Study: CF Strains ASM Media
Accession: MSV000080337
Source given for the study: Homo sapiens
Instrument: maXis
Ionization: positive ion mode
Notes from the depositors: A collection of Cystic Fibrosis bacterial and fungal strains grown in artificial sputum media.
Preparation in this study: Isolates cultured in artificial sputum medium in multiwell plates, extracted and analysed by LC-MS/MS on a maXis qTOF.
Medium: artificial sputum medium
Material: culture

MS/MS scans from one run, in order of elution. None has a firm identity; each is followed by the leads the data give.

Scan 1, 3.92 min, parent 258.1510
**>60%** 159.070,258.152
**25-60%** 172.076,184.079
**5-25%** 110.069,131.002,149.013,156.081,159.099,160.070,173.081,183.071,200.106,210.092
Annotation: Fragments with one fitting formula: 156.081 C11H10N+. No confident formula. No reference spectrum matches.

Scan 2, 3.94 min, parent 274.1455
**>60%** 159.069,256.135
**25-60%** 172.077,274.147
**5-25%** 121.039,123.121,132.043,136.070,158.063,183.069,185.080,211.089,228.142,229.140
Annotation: Mass differences fit H2O to 256.135. No confident formula. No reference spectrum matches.

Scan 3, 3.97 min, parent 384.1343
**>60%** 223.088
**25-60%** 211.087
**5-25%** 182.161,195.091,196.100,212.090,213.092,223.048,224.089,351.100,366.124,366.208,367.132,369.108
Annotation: Mass differences fit H2O to 366.124. No confident formula. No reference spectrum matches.

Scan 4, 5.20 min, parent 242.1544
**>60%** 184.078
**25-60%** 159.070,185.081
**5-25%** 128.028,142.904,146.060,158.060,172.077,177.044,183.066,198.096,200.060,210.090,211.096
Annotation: Composition C16H20NO+; not identified further. Much of the strong signal is not assigned to this ion.

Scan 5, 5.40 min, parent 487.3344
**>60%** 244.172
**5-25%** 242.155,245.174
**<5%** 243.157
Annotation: Tentative composition C32H43N2O2+. This ion alone may not settle the call. Estimated probability 0.53.
Fragment ions: m/z 242.155 C16H20NO+; m/z 244.172 C16H22NO+

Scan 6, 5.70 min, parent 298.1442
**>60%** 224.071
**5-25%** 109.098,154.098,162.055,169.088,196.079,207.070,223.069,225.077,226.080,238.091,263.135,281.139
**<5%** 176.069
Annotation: Likely formula C18H19NO3 ([M+H]+, ion C18H20NO3+). Estimated probability 0.82.
Fragment ions: m/z 162.055 C9H8NO2+ loss of C9H12O; m/z 176.069 C10H10NO2+ loss of C8H10O; m/z 224.071 C14H10NO2+ loss of C4H10O

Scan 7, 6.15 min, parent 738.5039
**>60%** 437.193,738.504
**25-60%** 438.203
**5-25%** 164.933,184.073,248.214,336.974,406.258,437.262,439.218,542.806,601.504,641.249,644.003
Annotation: Tentative composition C41H73NO8P+. This scan alone may not settle the call.

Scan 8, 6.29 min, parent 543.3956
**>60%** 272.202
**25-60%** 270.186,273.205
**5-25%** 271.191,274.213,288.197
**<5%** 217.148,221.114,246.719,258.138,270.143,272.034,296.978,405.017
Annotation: Tentative composition C36H51N2O2+. Estimated probability 0.82.
Fragment ions: m/z 270.186 C18H24NO+; m/z 272.202 C18H26NO+; m/z 288.197 C18H26NO2+

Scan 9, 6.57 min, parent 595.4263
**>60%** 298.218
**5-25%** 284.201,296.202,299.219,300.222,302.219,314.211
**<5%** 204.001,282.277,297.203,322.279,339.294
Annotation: Tentative composition C40H55N2O2+. This scan alone may not settle the call. Estimated probability 0.79.
Fragment ions: m/z 284.201 C19H26NO+; m/z 296.202 C20H26NO+; m/z 298.218 C20H28NO+; m/z 314.211 C20H28NO2+

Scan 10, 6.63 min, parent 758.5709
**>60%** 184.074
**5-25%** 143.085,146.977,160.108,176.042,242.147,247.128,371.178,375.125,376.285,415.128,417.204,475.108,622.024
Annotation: Likely formula C42H80NO8P ([M+H]+, ion C42H81NO8P+). Likely class: Glycerophospholipids. Estimated probability 0.90.
Fragment ions: m/z 143.085 C11H11+; m/z 376.285 C23H38NO3+

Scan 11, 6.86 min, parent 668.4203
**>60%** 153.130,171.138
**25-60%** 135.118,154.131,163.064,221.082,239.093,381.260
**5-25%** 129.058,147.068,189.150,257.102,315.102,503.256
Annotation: Tentative composition C32H62NO13+. Estimated probability 0.60.
Fragment ions: m/z 135.118 C10H15+; m/z 171.138 C10H19O2+; m/z 221.082 C12H13O4+; m/z 239.093 C12H15O5+; m/z 257.102 C12H17O6+; m/z 315.102 C21H15O3+

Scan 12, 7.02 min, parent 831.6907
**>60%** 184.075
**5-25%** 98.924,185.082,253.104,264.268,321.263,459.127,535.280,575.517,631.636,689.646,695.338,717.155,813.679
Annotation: A weak lead: SM 42:1;O3, C47H95N2O7P, [M+H]+. This scan alone may not settle the call. Estimated probability 0.68.
Fragment ions: m/z 184.075 C12H10NO+; m/z 185.082 C9H13O4+; m/z 264.268 C18H34N+; m/z 575.517 C34H72O4P+; m/z 813.679 C47H94N2O6P+ loss of H2O

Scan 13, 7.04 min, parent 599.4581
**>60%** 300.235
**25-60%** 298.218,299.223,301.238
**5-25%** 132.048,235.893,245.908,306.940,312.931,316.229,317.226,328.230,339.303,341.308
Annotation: Tentative composition C40H59N2O2+. This scan alone may not settle the call.

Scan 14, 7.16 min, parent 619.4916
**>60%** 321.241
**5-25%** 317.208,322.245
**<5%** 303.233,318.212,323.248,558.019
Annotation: Tentative composition C36H68NaO6+. Estimated probability 0.82.
Fragment ions: m/z 317.208 C18H30NaO3+

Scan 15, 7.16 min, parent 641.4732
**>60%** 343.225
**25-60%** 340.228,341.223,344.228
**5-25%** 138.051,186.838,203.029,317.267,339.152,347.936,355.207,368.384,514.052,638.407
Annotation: No confident formula. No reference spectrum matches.

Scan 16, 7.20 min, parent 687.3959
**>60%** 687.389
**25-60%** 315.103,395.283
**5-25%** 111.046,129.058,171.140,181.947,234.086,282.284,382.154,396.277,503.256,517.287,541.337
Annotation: Tentative composition C33H60NaO13+. This scan alone may not settle the call.

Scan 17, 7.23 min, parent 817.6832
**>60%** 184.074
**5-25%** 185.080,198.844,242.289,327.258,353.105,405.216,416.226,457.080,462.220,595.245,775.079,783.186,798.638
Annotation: Tentative composition C46H94N2O7P+. This scan alone may not settle the call. Estimated probability 0.74.
Fragment ions: m/z 184.074 C5H15NO4P+

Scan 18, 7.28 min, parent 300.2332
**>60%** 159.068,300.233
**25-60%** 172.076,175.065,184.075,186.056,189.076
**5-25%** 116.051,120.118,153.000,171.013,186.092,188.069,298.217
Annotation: Fragments with one fitting formula: 116.051 C8H6N+. No confident formula. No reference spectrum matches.

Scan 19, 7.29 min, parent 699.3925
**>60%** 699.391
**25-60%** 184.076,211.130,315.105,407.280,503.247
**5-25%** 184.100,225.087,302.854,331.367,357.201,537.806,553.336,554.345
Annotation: Mass differences fit C6H10O4 to 553.336. No confident formula. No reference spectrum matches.

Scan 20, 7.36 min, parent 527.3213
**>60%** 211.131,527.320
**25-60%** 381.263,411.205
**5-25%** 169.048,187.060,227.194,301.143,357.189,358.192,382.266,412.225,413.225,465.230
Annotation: [M+Na]+ of C26H48O9; probably Rha-C10-C10, CCCCCCCC(CC(=O)O)OC(=O)CC(CCCCCCC)OC1OC(C)C(O)C(O)C1O or a near isomer. Likely class: Fatty Acyls. This scan alone may not settle the call. Estimated probability 0.76.
Chance of each structure for C26H48O9 [M+Na]+: Rha-C10-C10, CCCCCCCC(CC(=O)O)OC(=O)CC(CCCCCCC)OC1OC(C)C(O)C(O)C1O (76%); other (24%)
Fragment ions: m/z 169.048 C6H10NaO4+; m/z 187.060 C8H11O5+; m/z 527.320 C26H48NaO9+ (precursor)

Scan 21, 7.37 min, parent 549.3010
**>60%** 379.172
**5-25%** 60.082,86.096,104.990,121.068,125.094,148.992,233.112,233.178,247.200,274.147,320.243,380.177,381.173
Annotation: Fragments with one fitting formula: 86.096 C5H12N+, 60.082 C3H10N+. No confident formula. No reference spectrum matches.

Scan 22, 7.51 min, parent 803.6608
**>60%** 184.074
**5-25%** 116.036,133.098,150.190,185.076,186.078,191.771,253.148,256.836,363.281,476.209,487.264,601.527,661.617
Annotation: Composition C45H92N2O7P+; not identified further. This scan alone may not settle the call. Estimated probability 0.93.
Fragment ions: m/z 116.036 C4H6NO3+; m/z 133.098 C5H13N2O2+

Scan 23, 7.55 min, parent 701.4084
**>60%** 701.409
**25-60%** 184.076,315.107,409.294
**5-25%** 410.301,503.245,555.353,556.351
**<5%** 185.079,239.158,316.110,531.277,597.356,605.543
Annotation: Mass differences fit C6H10O4 to 555.353. No confident formula. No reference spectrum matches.

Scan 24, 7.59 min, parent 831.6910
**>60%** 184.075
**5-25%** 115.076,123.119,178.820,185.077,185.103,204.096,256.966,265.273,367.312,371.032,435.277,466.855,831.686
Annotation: Tentative composition C47H96N2O7P+.
Fragment ions: m/z 115.076 C6H11O2+; m/z 184.075 C12H10NO+; m/z 831.686 C47H96N2O7P+ (precursor)

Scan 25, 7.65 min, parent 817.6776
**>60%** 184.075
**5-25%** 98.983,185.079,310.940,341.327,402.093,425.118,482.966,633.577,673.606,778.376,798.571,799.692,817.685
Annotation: Tentative composition C46H94N2O7P+. Likely class: Glycerophospholipids. Estimated probability 0.75.
Fragment ions: m/z 98.983 H4O4P+; m/z 817.685 C46H94N2O7P+ (precursor)

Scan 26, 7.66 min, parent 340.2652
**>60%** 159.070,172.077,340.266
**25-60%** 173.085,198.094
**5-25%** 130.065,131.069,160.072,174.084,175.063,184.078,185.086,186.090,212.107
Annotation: Tentative composition C23H34NO+. Estimated probability 0.60.
Chance of each structure for C23H33NO [M+H]+: 1-methyl-8-[(E)-tridec-2-enyl]quinolin-4-one, CCCCCCCCCCC=CCc1cccc2c(=O)ccn(C)c12 (10%); 2-[(E)-dodec-1-enyl]-1-ethylquinolin-4-one, CCCCCCCCCCC=Cc1cc(=O)c2ccccc2n1CC (7%); other (83%)
Fragment ions: m/z 130.065 C9H8N+; m/z 172.077 C11H10NO+ loss of C12H24; m/z 186.090 C12H12NO+ loss of C11H22; m/z 212.107 C14H14NO+ loss of C9H20; m/z 340.266 C23H34NO+ (precursor)

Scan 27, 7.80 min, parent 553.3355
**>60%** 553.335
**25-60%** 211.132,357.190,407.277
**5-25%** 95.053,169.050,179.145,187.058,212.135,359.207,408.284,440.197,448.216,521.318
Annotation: Composition C28H50NaO9+; not identified further. This scan alone may not settle the call.

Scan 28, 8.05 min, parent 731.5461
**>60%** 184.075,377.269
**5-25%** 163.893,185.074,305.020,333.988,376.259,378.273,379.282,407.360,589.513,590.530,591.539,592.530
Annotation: Mass differences fit C2H8NO4P to 590.530. No confident formula. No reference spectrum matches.

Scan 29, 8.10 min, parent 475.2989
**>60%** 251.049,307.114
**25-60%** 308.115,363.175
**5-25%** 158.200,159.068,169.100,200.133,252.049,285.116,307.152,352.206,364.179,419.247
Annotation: Tentative composition C28H44O4P+.
